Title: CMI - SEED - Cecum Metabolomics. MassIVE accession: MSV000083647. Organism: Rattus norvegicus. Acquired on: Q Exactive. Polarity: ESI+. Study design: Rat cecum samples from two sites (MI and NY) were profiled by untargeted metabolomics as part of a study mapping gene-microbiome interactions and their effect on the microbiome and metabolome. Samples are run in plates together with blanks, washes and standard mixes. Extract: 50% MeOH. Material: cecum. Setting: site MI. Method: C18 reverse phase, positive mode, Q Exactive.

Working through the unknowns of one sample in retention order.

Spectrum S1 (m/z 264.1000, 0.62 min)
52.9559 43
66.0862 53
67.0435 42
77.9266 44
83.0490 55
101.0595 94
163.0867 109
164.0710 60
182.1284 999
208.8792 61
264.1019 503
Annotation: Small ions: 101.0595 C5H9O2+, 83.0490 C5H7O+. Formula candidates: C9H18N3O4S+ (66% of fragment height).

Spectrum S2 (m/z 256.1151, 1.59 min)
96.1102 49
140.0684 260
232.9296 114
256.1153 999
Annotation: [M+Na]+ of C10H19NO5; best candidate, uncertain: Methyl pantothenate, COC(=O)CCNC(=O)C(O)C(C)(C)CO. Class: Carboxylic acids and derivatives. Another ion of the same compound would help confirm this.
Fragment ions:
256.1153 precursor
140.0684 C5H11NNaO2+

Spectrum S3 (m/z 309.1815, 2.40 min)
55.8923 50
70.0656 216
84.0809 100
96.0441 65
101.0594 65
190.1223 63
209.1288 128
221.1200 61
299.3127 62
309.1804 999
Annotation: Best ion formula, uncertain: C16H25N2O4+. A better scan would help confirm this.
Fragment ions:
309.1804 precursor
221.1200 C16H15N+•
209.1288 C11H17N2O2+
190.1223 C12H16NO+
101.0594 C5H9O2+
96.0441 C5H6NO+
84.0809 C5H10N+
70.0656 C4H8N+

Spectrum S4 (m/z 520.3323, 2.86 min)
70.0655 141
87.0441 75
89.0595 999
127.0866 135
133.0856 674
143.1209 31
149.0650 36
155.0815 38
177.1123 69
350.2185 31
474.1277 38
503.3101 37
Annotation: Best ion formula, uncertain: C22H50NO12+.
Fragment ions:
177.1123 C8H17O4+
133.0856 C6H13O3+
89.0595 C4H9O2+
87.0441 C4H7O2+

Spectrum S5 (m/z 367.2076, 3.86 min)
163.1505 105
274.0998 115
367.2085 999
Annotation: Best ion formula, uncertain: C18H32NaO6+. A better scan would help confirm this.

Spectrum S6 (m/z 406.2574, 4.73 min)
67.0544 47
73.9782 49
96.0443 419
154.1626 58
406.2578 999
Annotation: The ion is C23H36NO5+. A better scan would help confirm this.
Fragment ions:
406.2578 precursor
96.0443 C5H6NO+
67.0544 C5H7+

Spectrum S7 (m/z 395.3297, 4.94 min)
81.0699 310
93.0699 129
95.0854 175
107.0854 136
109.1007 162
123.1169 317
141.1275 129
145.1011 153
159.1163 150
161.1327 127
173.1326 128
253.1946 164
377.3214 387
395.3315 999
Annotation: The ion is C28H43O+. Class: Steroids and steroid derivatives.
Fragment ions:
395.3315 precursor
253.1946 C19H25+
173.1326 C13H17+
161.1327 C12H17+
159.1163 C12H15+
145.1011 C11H13+
141.1275 C9H17O+
123.1169 C9H15+
109.1007 C8H13+
107.0854 C8H11+
95.0854 C7H11+
93.0699 C7H9+
81.0699 C6H9+

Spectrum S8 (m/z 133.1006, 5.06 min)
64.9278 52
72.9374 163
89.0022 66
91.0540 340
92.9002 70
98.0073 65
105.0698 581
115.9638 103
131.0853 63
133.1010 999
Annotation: The ion is C10H13+. A better scan would help confirm this.
Fragment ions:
133.1010 precursor
105.0698 C8H9+ (C2H4 lost)
91.0540 C7H7+ (C3H6 lost)

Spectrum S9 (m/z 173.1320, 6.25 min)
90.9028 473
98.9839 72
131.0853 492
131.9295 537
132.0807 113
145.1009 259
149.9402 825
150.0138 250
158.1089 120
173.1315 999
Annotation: Best ion formula, uncertain: C13H17+.

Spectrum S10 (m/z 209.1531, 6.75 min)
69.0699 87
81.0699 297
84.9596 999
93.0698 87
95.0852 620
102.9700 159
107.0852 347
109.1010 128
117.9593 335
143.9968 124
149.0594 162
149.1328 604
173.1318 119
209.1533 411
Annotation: The ion is C13H21O2+.
Fragment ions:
209.1533 precursor
173.1318 C13H17+ (2 H2O lost)
149.1328 C11H17+ (C2H4O2 lost)
109.1010 C8H13+
107.0852 C8H11+
95.0852 C7H11+
93.0698 C7H9+
81.0699 C6H9+
69.0699 C5H9+

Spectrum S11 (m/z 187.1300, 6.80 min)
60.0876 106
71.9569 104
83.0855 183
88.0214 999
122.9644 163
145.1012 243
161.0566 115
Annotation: Unassigned.

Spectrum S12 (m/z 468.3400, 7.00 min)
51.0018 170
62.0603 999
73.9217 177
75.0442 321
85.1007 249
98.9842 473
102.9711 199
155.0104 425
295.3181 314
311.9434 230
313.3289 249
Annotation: Small ions: 85.1007 C6H13+, 75.0442 C3H7O2+, 62.0603 C2H8NO+.

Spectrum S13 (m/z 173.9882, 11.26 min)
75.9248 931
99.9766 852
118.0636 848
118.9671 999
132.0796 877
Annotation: Reads as inorganic or metal-containing ion.
